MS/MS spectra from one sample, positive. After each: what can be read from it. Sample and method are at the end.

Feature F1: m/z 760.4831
67.054,0.10 <C5H7+>
83.085,0.11 <C6H11+>
97.101,0.28 <C7H13+>
107.085,0.12 <C8H11+>
109.101,0.11 <C8H13+>
125.096,0.50 <C8H13O+>
189.112,0.49 <C9H17O4+>
193.122,0.15 <C12H17O2+>
227.128,1.00 <C12H19O4+>
245.138,0.12 <C12H21O5+>
275.200,0.20 <C18H27O2+>
293.211,0.28 <C18H29O3+>
397.222,0.23 <C21H33O7+>
399.237,0.20 <C21H35O7+>
415.232,0.32 <C21H35O8+>
437.254,0.12 <C24H37O7+>
537.346,0.10
569.332,0.12 <C30H49O10+ (C9H21NO3 lost)>
What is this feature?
Likely formula C39H66O13 ([M+NH4]+, ion C39H70NO13+). Observed at 387 s.

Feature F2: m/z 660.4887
57.070,0.17 <C4H9+>
71.086,0.22 <C5H11+>
73.065,0.07 <C4H9O+>
83.085,0.03
85.101,0.23 <C6H13+>
87.044,0.10 <C4H7O2+>
89.060,1.00 <C4H9O2+>
117.091,0.08 <C6H13O2+>
130.086,0.05
131.070,0.03
133.086,0.55 <C6H13O3+>
141.164,0.04 <C10H21+>
177.112,0.19 <C8H17O4+>
221.138,0.04 <C10H21O5+>
229.216,0.06 <C14H29O2+>
273.242,0.05 <C16H33O3+>
643.463,0.06 <C32H67O12+ (NH3 lost)>
660.495,0.05 <C32H70NO12+ (precursor)>
What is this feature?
Tentatively CCCCCCCCCCOCCOCCOCCOCCOCCOCCOCCOCCOCCOCCOCCO or a related isomer (C32H66O12, [M+NH4]+). Class: Organooxygen compounds. Observed at 389 s.
Chance of each structure for C32H66O12 [M+NH4]+: 60% CCCCCCCCCCOCCOCCOCCOCCOCCOCCOCCOCCOCCOCCOCCO; 40% not listed

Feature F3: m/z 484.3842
57.070,0.16 <C4H9+>
71.086,0.19 <C5H11+>
73.065,0.04
83.085,0.03
85.101,0.22 <C6H13+>
87.044,0.03
89.060,1.00 <C4H9O2+>
130.086,0.05
133.086,0.62 <C6H13O3+>
141.164,0.03
177.112,0.20 <C8H17O4+>
221.138,0.04
229.216,0.03
273.242,0.04
283.175,0.03
327.201,0.24 <C14H31O8+ (C10H23N lost)>
467.358,0.16 <C24H51O8+ (NH3 lost)>
484.384,0.04 <C24H54NO8+ (precursor)>
Annotation?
Tentatively CCCCCCCCCCOCCOCCOCCOCCOCCOCCOCCO or a related isomer (C24H50O8, [M+NH4]+). Class: Organooxygen compounds. Observed at 389 s.
Chance of each structure for C24H50O8 [M+NH4]+: 68% CCCCCCCCCCOCCOCCOCCOCCOCCOCCOCCO; 32% not listed

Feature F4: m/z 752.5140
57.070,0.49 <C4H9+>
87.044,0.28 <C4H7O2+>
89.060,1.00 <C4H9O2+>
121.065,0.15 <C8H9O+>
130.086,0.05
131.070,0.10 <C6H11O3+>
133.086,0.69 <C6H13O3+>
147.080,0.11 <C10H11O+>
149.096,0.05 <C10H13O+>
165.091,0.10 <C10H13O2+>
175.097,0.07 <C8H15O4+>
177.112,0.24 <C8H17O4+>
184.073,0.06
233.190,0.25 <C16H25O+>
277.216,0.32 <C18H29O2+>
321.242,0.06 <C20H33O3+>
735.490,0.07 <C38H71O13+ (NH3 lost)>
752.523,0.11 <C38H74NO13+ (precursor)>
Best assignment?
Likely CC(C)(C)CC(C)(C)c1ccc(OCCOCCOCCOCCOCCOCCOCCOCCOCCOCCOCCOCCO)cc1 (C38H70O13, [M+NH4]+). Class: Benzene and substituted derivatives. Observed at 398 s.
Chance of each structure for C38H70O13 [M+NH4]+: 74% CC(C)(C)CC(C)(C)c1ccc(OCCOCCOCCOCCOCCOCCOCCOCCOCCOCCOCCOCCO)cc1; 4% CCCCCCCCc1ccc(OCCOCCOCCOCCOCCOCCOCCOCCOCCOCCOCCOCCO)cc1; 22% not listed

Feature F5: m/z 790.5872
57.034,0.10 <C3H5O+>
59.049,1.00 <C3H7O+>
87.044,0.03
99.080,0.04 <C6H11O+>
101.096,0.03
115.075,0.07 <C6H11O2+>
117.091,0.43 <C6H13O2+>
175.133,0.19 <C9H19O3+>
233.175,0.07 <C12H25O4+>
What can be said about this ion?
Likely CC(O)COC(C)COC(C)COC(C)COC(C)COC(C)COC(C)COC(C)COC(C)COC(C)COC(C)COC(C)COC(C)CO (C39H80O14, [M+NH4]+). Class: Organooxygen compounds. Observed at 386 s.
Chance of each structure for C39H80O14 [M+NH4]+: 77% CC(O)COC(C)COC(C)COC(C)COC(C)COC(C)COC(C)COC(C)COC(C)COC(C)COC(C)COC(C)COC(C)CO; 23% not listed

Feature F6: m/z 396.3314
57.070,0.18 <C4H9+>
71.086,0.23 <C5H11+>
73.065,0.04
83.085,0.03
85.101,0.25 <C6H13+>
89.060,1.00 <C4H9O2+>
107.070,0.03
130.086,0.04
133.086,0.58 <C6H13O3+>
141.164,0.03
151.096,0.05 <C6H15O4+>
177.112,0.13 <C8H17O4+>
195.122,0.04
229.216,0.05
239.149,0.36 <C10H23O6+ (C10H23N lost)>
355.152,0.06
379.305,0.37 <C20H43O6+ (NH3 lost)>
380.308,0.06
Best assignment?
Tentatively 2-[2-[2-[2-(2-decoxyethoxy)ethoxy]ethoxy]ethoxy]ethanol, CCCCCCCCCCOCCOCCOCCOCCOCCO or a related isomer (C20H42O6, [M+NH4]+). Class: Organooxygen compounds. Observed at 390 s.
Chance of each structure for C20H42O6 [M+NH4]+: 53% 2-[2-[2-[2-(2-decoxyethoxy)ethoxy]ethoxy]ethoxy]ethanol, CCCCCCCCCCOCCOCCOCCOCCOCCO; 6% CCCCC(C)CCCCOCCOCCOCCOCCOCCO; 5% CCCCCCC(C)CCOCCOCCOCCOCCOCCO; 4% CC(C)CCCCCCCOCCOCCOCCOCCOCCO; 4% CCCCCC(C)CCCOCCOCCOCCOCCOCCO; 28% not listed

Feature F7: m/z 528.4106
57.070,0.16 <C4H9+>
71.086,0.21 <C5H11+>
73.065,0.04 <C4H9O+>
83.085,0.03
85.101,0.22 <C6H13+>
87.044,0.05 <C4H7O2+>
89.060,1.00 <C4H9O2+>
117.091,0.04 <C6H13O2+>
130.086,0.05
133.086,0.57 <C6H13O3+>
141.164,0.04
177.112,0.21 <C8H17O4+>
221.138,0.04
229.216,0.06 <C14H29O2+>
273.242,0.05 <C16H33O3+>
371.227,0.12 <C16H35O9+ (C10H23N lost)>
511.384,0.13 <C26H55O9+ (NH3 lost)>
528.411,0.03 <C26H58NO9+ (precursor)>
Which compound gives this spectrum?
Likely CCCCCCCCCCOCCOCCOCCOCCOCCOCCOCCOCCO or a close isomer (C26H54O9, [M+NH4]+). Class: Organooxygen compounds. Observed at 389 s.
Chance of each structure for C26H54O9 [M+NH4]+: 71% CCCCCCCCCCOCCOCCOCCOCCOCCOCCOCCOCCO; 29% not listed

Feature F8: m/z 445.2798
55.054,0.17 <C4H7+>
57.070,0.12 <C4H9+>
69.070,0.15 <C5H9+>
81.070,0.13 <C6H9+>
83.049,0.15 <C5H7O+>
83.085,0.12 <C6H11+>
95.085,0.18 <C7H11+>
101.060,0.91 <C5H9O2+>
109.101,0.15 <C8H13+>
111.044,1.00 <C6H7O2+>
121.101,0.12 <C9H13+>
129.054,0.97 <C6H9O3+>
135.117,0.17 <C10H15+>
147.065,0.90 <C6H11O4+>
191.179,0.36 <C14H23+>
209.190,0.45 <C14H25O+>
227.200,0.75 <C14H27O2+>
355.247,0.20 <C20H35O5+ (C3H6O3 lost)>
Annotation?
Best ion formula, uncertain: C23H41O8+. Observed at 395 s.
Chance of each structure for C23H40O8 [M+H]+: 38% CCCCCOC(=O)CCCCC(=O)OCCCCOC(=O)CCC(=O)OCCCC; 62% not listed

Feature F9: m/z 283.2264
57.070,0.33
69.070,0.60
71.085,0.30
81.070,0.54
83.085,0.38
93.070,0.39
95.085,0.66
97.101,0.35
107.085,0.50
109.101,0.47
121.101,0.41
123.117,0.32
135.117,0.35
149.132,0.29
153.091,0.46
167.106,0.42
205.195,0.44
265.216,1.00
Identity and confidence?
Losses from the precursor: H2O to 265.216. Small ions: 149.132 C11H17+, 135.117 C10H15+, 123.117 C9H15+, 121.101 C9H13+, 109.101 C8H13+, 107.085 C8H11+, 97.101 C7H13+, 95.085 C7H11+, 93.070 C7H9+, 83.085 C6H11+, 81.070 C6H9+, 71.085 C5H11+, 69.070 C5H9+, 57.070 C4H9+. Observed at 396 s.

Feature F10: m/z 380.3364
57.070,0.25 <C4H9+>
71.086,0.24 <C5H11+>
73.065,0.03
85.101,0.18 <C6H13+>
89.060,1.00
97.101,0.03
99.117,0.03
107.070,0.08 <C4H11O3+>
130.086,0.05
133.086,0.39
142.938,0.03
151.096,0.06 <C6H15O4+>
177.112,0.10
195.123,0.34 <C8H19O5+ (C12H27N lost)>
257.247,0.03
339.157,0.06
363.310,0.48 <C20H43O5+ (NH3 lost)>
364.314,0.06
Which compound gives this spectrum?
Likely 3,6,9,12-Tetraoxatetracosan-1-ol, CCCCCCCCCCCCOCCOCCOCCOCCO or a close isomer (C20H42O5, [M+NH4]+). Class: Organooxygen compounds. Observed at 399 s.
Chance of each structure for C20H42O5 [M+NH4]+: 78% 3,6,9,12-Tetraoxatetracosan-1-ol, CCCCCCCCCCCCOCCOCCOCCOCCO; 5% 2-[2-[2-[2-(5-methylundecoxy)ethoxy]ethoxy]ethoxy]ethanol, CCCCCCC(C)CCCCOCCOCCOCCOCCO; 17% not listed

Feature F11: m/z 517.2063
57.070,0.05 <C4H9+>
69.070,0.05 <C5H9+>
81.070,0.05 <C6H9+>
83.085,0.05 <C6H11+>
89.060,0.08 <C4H9O2+>
95.085,0.07 <C7H11+>
104.107,0.13
105.033,0.14 <C7H5O+>
107.085,0.05 <C8H11+>
109.101,0.05 <C8H13+>
113.060,0.05 <C6H9O2+>
149.060,1.00 <C9H9O2+>
150.063,0.05
193.086,0.14 <C11H13O3+>
227.200,0.12
255.231,0.05
293.211,0.06
459.249,0.08
Annotation?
Best ion formula, uncertain: C27H33O10+. Observed at 386 s.
Chance of each structure for C27H32O10 [M+H]+: 11% O=C(CCCC(=O)OCCOCCOC(=O)c1ccccc1)OCCOCCOC(=O)c1ccccc1 (in silico); 89% not listed

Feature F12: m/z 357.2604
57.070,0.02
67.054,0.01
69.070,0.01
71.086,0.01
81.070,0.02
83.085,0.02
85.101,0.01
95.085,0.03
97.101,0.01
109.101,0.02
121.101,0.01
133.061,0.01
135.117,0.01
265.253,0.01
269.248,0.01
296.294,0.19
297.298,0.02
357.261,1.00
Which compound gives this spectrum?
Best ion formula, uncertain: C18H38NaO5+. Observed at 392 s.

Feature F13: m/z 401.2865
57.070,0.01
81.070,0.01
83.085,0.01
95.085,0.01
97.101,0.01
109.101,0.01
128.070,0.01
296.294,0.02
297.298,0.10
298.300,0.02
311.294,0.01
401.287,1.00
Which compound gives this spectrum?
Best ion formula, uncertain: C20H42NaO6+. Another ion of the same compound would help confirm this. Observed at 391 s.

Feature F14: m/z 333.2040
57.070,0.03 <C4H9+>
67.054,0.03 <C5H7+>
71.086,0.03 <C5H11+>
81.070,0.04 <C6H9+>
93.070,0.03 <C7H9+>
95.086,0.05 <C7H11+>
97.101,0.03 <C7H13+>
105.033,0.02 <C7H5O+>
107.085,0.04 <C8H11+>
109.101,0.03 <C8H13+>
119.085,0.02 <C9H11+>
121.101,0.04 <C9H13+>
135.117,0.03 <C10H15+ (C8H15NaO4 lost)>
149.060,0.33 <C9H9O2+ (C9H21NaO2 lost)>
150.063,0.06
227.200,0.06 <C14H27O2+ (C4H3NaO2 lost)>
291.193,0.02 <C16H28NaO3+ (C2H2O lost)>
333.203,1.00 <C18H30NaO4+ (precursor)>
Which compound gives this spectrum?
Likely formula C18H30O4 ([M+Na]+, ion C18H30NaO4+). Observed at 382 s.

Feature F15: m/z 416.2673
57.070,0.23 <C4H9+>
69.070,0.04
71.086,0.25 <C5H11+>
81.070,0.03
83.086,0.03
85.101,0.18 <C6H13+>
89.060,1.00 <C4H9O2+>
95.085,0.03
97.101,0.06 <C7H13+>
107.070,0.08 <C4H11O3+>
130.086,0.05
133.086,0.32 <C6H13O3+>
151.096,0.88 <C6H15O4+>
152.100,0.03
257.248,0.04
319.284,0.91 <C18H39O4+ (H3NO3S lost)>
320.287,0.13
416.263,0.04 <C18H42NO7S+ (precursor)>
What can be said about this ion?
Tentatively 2-[2-(2-dodecoxyethoxy)ethoxy]ethyl hydrogen sulfate, CCCCCCCCCCCCOCCOCCOCCOS(=O)(=O)O or a related isomer (C18H38O7S, [M+NH4]+). Class: Organic sulfuric acids and derivatives. Observed at 395 s.
Chance of each structure for C18H38O7S [M+NH4]+: 58% 2-[2-(2-dodecoxyethoxy)ethoxy]ethyl hydrogen sulfate, CCCCCCCCCCCCOCCOCCOCCOS(=O)(=O)O; 42% not listed

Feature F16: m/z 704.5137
57.070,0.18 <C4H9+>
59.049,0.09 <C3H7O+>
71.086,0.21 <C5H11+>
73.065,0.09 <C4H9O+>
83.085,0.04 <C6H11+>
85.101,0.24 <C6H13+>
87.044,0.19 <C4H7O2+>
89.060,1.00 <C4H9O2+>
117.091,0.12 <C6H13O2+>
130.086,0.06
133.086,0.55 <C6H13O3+>
141.164,0.04
177.112,0.19 <C8H17O4+>
227.127,0.04 <C12H19O4+>
229.216,0.08 <C14H29O2+>
273.242,0.05 <C16H33O3+>
687.488,0.04 <C34H71O13+ (NH3 lost)>
704.513,0.04 <C34H74NO13+ (precursor)>
Best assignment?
Tentatively CCCCCCCCCCOCCOCCOCCOCCOCCOCCOCCOCCOCCOCCOCCOCCO or a related isomer (C34H70O13, [M+NH4]+). Class: Organooxygen compounds. Observed at 390 s.
Chance of each structure for C34H70O13 [M+NH4]+: 52% CCCCCCCCCCOCCOCCOCCOCCOCCOCCOCCOCCOCCOCCOCCOCCO; 48% not listed

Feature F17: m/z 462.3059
55.054,0.14 <C4H7+>
81.070,0.14 <C6H9+>
83.049,0.14 <C5H7O+>
83.085,0.14 <C6H11+>
89.060,0.17 <C4H9O2+>
95.085,0.18 <C7H11+>
101.060,0.74 <C5H9O2+>
109.101,0.18 <C8H13+>
111.044,0.89 <C6H7O2+>
129.054,0.92 <C6H9O3+>
135.117,0.15 <C10H15+>
147.065,0.85 <C6H11O4+>
191.179,0.33 <C14H23+>
209.190,0.45 <C14H25O+>
227.200,1.00 <C14H27O2+>
337.237,0.14 <C20H33O4+ (C3H11NO4 lost)>
341.266,0.13
355.248,0.64 <C20H35O5+ (C3H9NO3 lost)>
Which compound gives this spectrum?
Best ion formula, uncertain: C23H44NO8+. Observed at 396 s.

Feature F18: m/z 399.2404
57.070,0.19 <C4H9+>
67.054,0.06 <C5H7+>
71.085,0.17 <C5H11+>
81.070,0.06 <C6H9+>
83.085,0.07 <C6H11+>
85.101,0.11 <C6H13+>
89.060,0.56 <C4H9O2+>
95.085,0.07 <C7H11+>
97.101,0.08 <C7H13+>
109.101,0.11 <C8H13+>
125.096,0.07 <C8H13O+>
133.086,0.15 <C6H13O3+>
151.096,0.38 <C6H15O4+>
189.112,0.05 <C9H17O4+>
296.294,1.00
297.298,0.10
319.284,0.13 <C18H39O4+ (SO3 lost)>
399.237,0.11 <C18H39O7S+ (precursor)>
What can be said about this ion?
Best ion formula, uncertain: C18H39O7S+. Observed at 395 s.
Chance of each structure for C18H38O7S [M+H]+: 43% 2-[2-(2-dodecoxyethoxy)ethoxy]ethyl hydrogen sulfate, CCCCCCCCCCCCOCCOCCOCCOS(=O)(=O)O; 57% not listed

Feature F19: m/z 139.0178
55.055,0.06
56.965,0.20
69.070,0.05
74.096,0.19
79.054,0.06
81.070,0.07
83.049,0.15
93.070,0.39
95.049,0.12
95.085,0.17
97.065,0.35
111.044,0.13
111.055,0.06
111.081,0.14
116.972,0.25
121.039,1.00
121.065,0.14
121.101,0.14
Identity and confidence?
Small ions: 55.055 C4H7+. Observed at 388 s.

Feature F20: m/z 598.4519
57.034,1.00 <C3H5O+>
59.049,0.29 <C3H7O+>
81.070,0.10 <C6H9+>
83.085,0.04 <C6H11+>
87.044,0.04 <C4H7O2+>
89.060,0.07 <C4H9O2+>
95.085,0.04 <C7H11+>
97.065,0.05 <C6H9O+>
99.080,0.28 <C6H11O+>
101.096,0.07 <C6H13O+>
109.101,0.05 <C8H13+>
115.075,0.16 <C6H11O2+>
117.091,0.09 <C6H13O2+>
125.096,0.05 <C8H13O+>
133.086,0.05 <C6H13O3+>
157.122,0.60 <C9H17O2+>
175.133,0.05 <C9H19O3+>
215.164,0.08 <C12H23O3+>
Identity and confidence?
Likely formula C30H60O10 ([M+NH4]+, ion C30H64NO10+). Observed at 395 s.
Chance of each structure for C30H60O10 [M+NH4]+: 7% C=CCOCC(C)OCC(C)OCC(C)OCC(C)OCC(C)OCC(C)OCC(C)OCC(C)OCC(C)O (in silico); 4% C=CCOC(C)COC(C)COC(C)COC(C)COC(C)COC(C)COC(C)COC(C)COC(C)CO (in silico); 89% not listed

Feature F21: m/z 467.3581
57.070,0.24 <C4H9+>
69.070,0.05 <C5H9+>
71.086,0.27 <C5H11+>
73.065,0.07 <C4H9O+>
81.070,0.07 <C6H9+>
83.086,0.08 <C6H11+>
85.101,0.26 <C6H13+>
87.044,0.05 <C4H7O2+>
89.060,1.00 <C4H9O2+>
95.085,0.07 <C7H11+>
109.101,0.06 <C8H13+>
130.086,0.06
133.086,0.49 <C6H13O3+>
177.112,0.12 <C8H17O4+>
213.185,0.06 <C13H25O2+>
227.200,0.06 <C14H27O2+>
395.229,0.05
427.093,0.07
Which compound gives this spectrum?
Likely formula C24H50O8 ([M+H]+, ion C24H51O8+). A better scan would help confirm this. Observed at 393 s.

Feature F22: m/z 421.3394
81.070,0.03 <C6H9+>
83.085,0.02 <C6H11+>
93.070,0.02 <C7H9+>
95.085,0.04 <C7H11+>
107.085,0.02 <C8H11+>
109.101,0.03 <C8H13+>
121.101,0.02 <C9H13+>
123.117,0.02 <C9H15+>
126.052,0.40 <C4H9NNaO2+>
227.200,0.10 <C14H27O2+ (C9H19N2NaO lost)>
296.295,0.15 <C19H38NO+ (C4H8NNaO2 lost)>
297.298,0.02
318.276,0.30 <C19H37NNaO+ (C4H9NO2 lost)>
319.280,0.03
341.265,0.03
363.334,0.41 <C21H44N2NaO+ (C2H2O2 lost)>
364.337,0.06
421.340,1.00 <C23H46N2NaO3+ (precursor)>
Best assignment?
Tentatively pendecamaine, CCCCCCCCCCCCCCCC(=O)NCCC[N+](C)(C)CC(=O)[O-] or a related isomer (C23H46N2O3, [M+Na]+). Observed at 384 s.
Chance of each structure for C23H46N2O3 [M+Na]+: 52% pendecamaine, CCCCCCCCCCCCCCCC(=O)NCCC[N+](C)(C)CC(=O)[O-]; 7% CCCCCCCCC(CCCCCC)C([O-])=NCCC[N+](C)(C)CC(=O)O; 41% not listed

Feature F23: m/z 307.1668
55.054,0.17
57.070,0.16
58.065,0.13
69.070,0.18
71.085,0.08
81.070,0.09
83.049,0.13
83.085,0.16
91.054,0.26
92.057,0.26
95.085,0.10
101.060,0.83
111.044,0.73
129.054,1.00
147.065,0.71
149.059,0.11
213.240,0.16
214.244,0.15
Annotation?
Small ions: 147.065 C6H11O4+, 129.054 C6H9O3+, 111.044 C6H7O2+, 101.060 C5H9O2+, 95.085 C7H11+, 91.054 C7H7+, 83.085 C6H11+, 83.049 C5H7O+, 81.070 C6H9+, 71.085 C5H11+, 69.070 C5H9+, 58.065 C3H8N+, 57.070 C4H9+, 55.054 C4H7+. Observed at 383 s.

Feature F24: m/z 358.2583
57.070,0.13 <C4H9+>
67.054,0.06 <C5H7+>
69.070,0.10 <C5H9+>
71.086,0.09 <C5H11+>
81.070,0.12 <C6H9+>
83.085,0.10 <C6H11+>
84.044,0.32 <C4H6NO+>
95.085,0.17 <C7H11+>
97.101,0.07 <C7H13+>
101.060,0.07 <C5H9O2+>
102.055,0.29 <C4H8NO2+>
109.101,0.09 <C8H13+>
111.044,0.06 <C6H7O2+>
123.117,0.06 <C9H15+>
129.055,0.06 <C6H9O3+>
130.050,0.87 <C5H8NO3+>
148.060,1.00 <C5H10NO4+>
323.259,0.06
What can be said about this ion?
Likely 2-(tetradecanoylamino)pentanedioic acid, CCCCCCCCCCCCCC(=O)NC(CCC(=O)O)C(=O)O or a close isomer (C19H35NO5, [M+H]+). Class: Carboxylic acids and derivatives. Observed at 387 s.
Chance of each structure for C19H35NO5 [M+H]+: 82% 2-(tetradecanoylamino)pentanedioic acid, CCCCCCCCCCCCCC(=O)NC(CCC(=O)O)C(=O)O; 18% not listed

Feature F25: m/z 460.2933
57.070,0.20 <C4H9+>
71.086,0.20 <C5H11+>
73.065,0.03
83.085,0.02
85.101,0.14 <C6H13+>
89.060,0.88 <C4H9O2+>
90.063,0.02
97.101,0.03
99.117,0.03
107.070,0.06 <C4H11O3+>
130.086,0.03
133.086,0.37 <C6H13O3+>
151.096,0.05 <C6H15O4+>
177.112,0.09 <C8H17O4+>
195.123,0.35 <C8H19O5+>
257.247,0.04
363.310,1.00 <C20H43O5+ (H3NO3S lost)>
364.314,0.13
Which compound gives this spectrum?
Tentatively CCCCCCCCCCCCOCCOCCOCCOCCOS(=O)(=O)O or a related isomer (C20H42O8S, [M+NH4]+). Class: Organic sulfuric acids and derivatives. Observed at 398 s.
Chance of each structure for C20H42O8S [M+NH4]+: 56% CCCCCCCCCCCCOCCOCCOCCOCCOS(=O)(=O)O; 44% not listed

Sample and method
Source given for the study: built environment
MS platform: Q Exactive
Extract: 50% ethanol
Material: metal surface swab
Surface location: door_handle_lab
Method: C18 positive ESI Q Exactive Plus
Setting: research building
Dataset: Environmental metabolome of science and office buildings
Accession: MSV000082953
